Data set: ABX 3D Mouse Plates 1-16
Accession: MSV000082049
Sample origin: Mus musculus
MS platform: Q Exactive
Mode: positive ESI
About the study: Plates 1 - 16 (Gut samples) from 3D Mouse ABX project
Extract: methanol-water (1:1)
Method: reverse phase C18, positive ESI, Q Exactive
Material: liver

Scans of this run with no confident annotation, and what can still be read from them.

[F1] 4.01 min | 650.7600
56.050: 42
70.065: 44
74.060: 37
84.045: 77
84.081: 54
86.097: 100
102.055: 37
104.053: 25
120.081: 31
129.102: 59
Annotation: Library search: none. No confident formula. Low-mass fragments fit 129.102 C6H13N2O+, 120.081 C8H10N+, 102.055 C4H8NO2+, 86.097 C5H12N+, 84.081 C5H10N+, 84.045 C4H6NO+, 74.060 C3H8NO+, 70.065 C4H8N+, 56.050 C3H6N+. Possible markers: 120.081 (phenylalanine immonium), 86.097 (leucine or isoleucine immonium), 84.081 (lysine or pipecolate immonium).

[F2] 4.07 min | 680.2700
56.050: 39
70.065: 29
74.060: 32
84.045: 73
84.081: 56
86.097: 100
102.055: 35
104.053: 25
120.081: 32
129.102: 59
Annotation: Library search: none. Formula candidates: C33H42N7O5S2+ (score 0.09, explains 100%). Low-mass fragments fit 129.102 C6H13N2O+, 120.081 C8H10N+, 102.055 C4H8NO2+, 86.097 C5H12N+, 84.081 C5H10N+, 84.045 C4H6NO+, 74.060 C3H8NO+, 70.065 C4H8N+, 56.050 C3H6N+. Possible markers: 120.081 (phenylalanine immonium), 86.097 (leucine or isoleucine immonium), 84.081 (lysine or pipecolate immonium).

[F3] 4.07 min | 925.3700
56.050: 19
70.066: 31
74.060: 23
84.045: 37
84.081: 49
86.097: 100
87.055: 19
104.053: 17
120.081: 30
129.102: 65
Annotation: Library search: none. No confident formula. Low-mass fragments fit 129.102 C6H13N2O+, 120.081 C8H10N+, 87.055 C3H7N2O+, 86.097 C5H12N+, 84.081 C5H10N+, 84.045 C4H6NO+, 74.060 C3H8NO+, 70.066 C4H8N+, 56.050 C3H6N+. Possible markers: 120.081 (phenylalanine immonium), 86.097 (leucine or isoleucine immonium), 84.081 (lysine or pipecolate immonium).

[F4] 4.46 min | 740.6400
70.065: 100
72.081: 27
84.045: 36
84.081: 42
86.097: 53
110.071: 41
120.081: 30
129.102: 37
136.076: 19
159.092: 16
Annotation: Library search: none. No confident formula. Low-mass fragments fit 159.092 C10H11N2+, 136.076 C8H10NO+, 129.102 C6H13N2O+, 120.081 C8H10N+, 110.071 C5H8N3+, 86.097 C5H12N+, 84.081 C5H10N+, 84.045 C4H6NO+, 72.081 C4H10N+, 70.065 C4H8N+. Possible markers: 159.092 (tryptophan immonium), 136.076 (tyrosine immonium), 120.081 (phenylalanine immonium).

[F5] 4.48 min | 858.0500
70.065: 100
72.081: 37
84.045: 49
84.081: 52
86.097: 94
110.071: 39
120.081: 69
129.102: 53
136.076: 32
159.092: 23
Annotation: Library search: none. No confident formula. Low-mass fragments fit 159.092 C10H11N2+, 136.076 C8H10NO+, 129.102 C6H13N2O+, 120.081 C8H10N+, 110.071 C5H8N3+, 86.097 C5H12N+, 84.081 C5H10N+, 84.045 C4H6NO+, 72.081 C4H10N+, 70.065 C4H8N+. Possible markers: 159.092 (tryptophan immonium), 136.076 (tyrosine immonium), 120.081 (phenylalanine immonium).

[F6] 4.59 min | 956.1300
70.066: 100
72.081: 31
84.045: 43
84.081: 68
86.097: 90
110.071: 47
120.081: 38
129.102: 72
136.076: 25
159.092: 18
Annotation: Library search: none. No confident formula. Low-mass fragments fit 159.092 C10H11N2+, 136.076 C8H10NO+, 129.102 C6H13N2O+, 120.081 C8H10N+, 110.071 C5H8N3+, 86.097 C5H12N+, 84.081 C5H10N+, 84.045 C4H6NO+, 72.081 C4H10N+, 70.066 C4H8N+. Possible markers: 159.092 (tryptophan immonium), 136.076 (tyrosine immonium), 120.081 (phenylalanine immonium).

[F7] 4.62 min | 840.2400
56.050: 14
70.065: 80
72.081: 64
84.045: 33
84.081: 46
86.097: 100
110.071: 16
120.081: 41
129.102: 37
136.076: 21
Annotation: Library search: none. No confident formula. Low-mass fragments fit 136.076 C8H10NO+, 129.102 C6H13N2O+, 120.081 C8H10N+, 110.071 C5H8N3+, 86.097 C5H12N+, 84.081 C5H10N+, 84.045 C4H6NO+, 72.081 C4H10N+, 70.065 C4H8N+, 56.050 C3H6N+. Possible markers: 136.076 (tyrosine immonium), 120.081 (phenylalanine immonium), 110.071 (histidine immonium).

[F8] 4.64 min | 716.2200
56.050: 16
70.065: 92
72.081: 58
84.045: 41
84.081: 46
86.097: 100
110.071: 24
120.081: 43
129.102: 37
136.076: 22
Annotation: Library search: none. No confident formula. Low-mass fragments fit 136.076 C8H10NO+, 129.102 C6H13N2O+, 120.081 C8H10N+, 110.071 C5H8N3+, 86.097 C5H12N+, 84.081 C5H10N+, 84.045 C4H6NO+, 72.081 C4H10N+, 70.065 C4H8N+, 56.050 C3H6N+. Possible markers: 136.076 (tyrosine immonium), 120.081 (phenylalanine immonium), 110.071 (histidine immonium).

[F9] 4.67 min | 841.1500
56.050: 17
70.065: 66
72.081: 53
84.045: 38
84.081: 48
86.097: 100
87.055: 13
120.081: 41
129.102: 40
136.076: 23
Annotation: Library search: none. No confident formula. Low-mass fragments fit 136.076 C8H10NO+, 129.102 C6H13N2O+, 120.081 C8H10N+, 87.055 C3H7N2O+, 86.097 C5H12N+, 84.081 C5H10N+, 84.045 C4H6NO+, 72.081 C4H10N+, 70.065 C4H8N+, 56.050 C3H6N+. Possible markers: 136.076 (tyrosine immonium), 120.081 (phenylalanine immonium), 86.097 (leucine or isoleucine immonium).

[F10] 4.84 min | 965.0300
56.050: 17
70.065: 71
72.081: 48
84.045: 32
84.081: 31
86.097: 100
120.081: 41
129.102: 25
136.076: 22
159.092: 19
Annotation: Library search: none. No confident formula. Low-mass fragments fit 159.092 C10H11N2+, 136.076 C8H10NO+, 129.102 C6H13N2O+, 120.081 C8H10N+, 86.097 C5H12N+, 84.081 C5H10N+, 84.045 C4H6NO+, 72.081 C4H10N+, 70.065 C4H8N+, 56.050 C3H6N+. Possible markers: 159.092 (tryptophan immonium), 136.076 (tyrosine immonium), 120.081 (phenylalanine immonium).

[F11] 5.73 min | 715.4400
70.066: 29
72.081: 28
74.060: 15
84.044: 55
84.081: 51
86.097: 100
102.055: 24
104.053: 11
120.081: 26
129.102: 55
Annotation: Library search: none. No confident formula. Low-mass fragments fit 129.102 C6H13N2O+, 120.081 C8H10N+, 102.055 C4H8NO2+, 86.097 C5H12N+, 84.081 C5H10N+, 84.044 C4H6NO+, 74.060 C3H8NO+, 72.081 C4H10N+, 70.066 C4H8N+. Possible markers: 120.081 (phenylalanine immonium), 86.097 (leucine or isoleucine immonium), 84.081 (lysine or pipecolate immonium).

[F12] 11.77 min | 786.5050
57.070: 8 [C4H9+]
71.086: 7 [C5H11+]
81.070: 9 [C6H9+]
120.966: 100
164.009: 75 [C2H8NNaO4P+]
415.398: 8
447.026: 8
645.487: 46
646.484: 7
660.910: 7
Annotation: Ion formula C43H74NNaO8P+; adduct and structure open. Likely class: Glycerophospholipids.
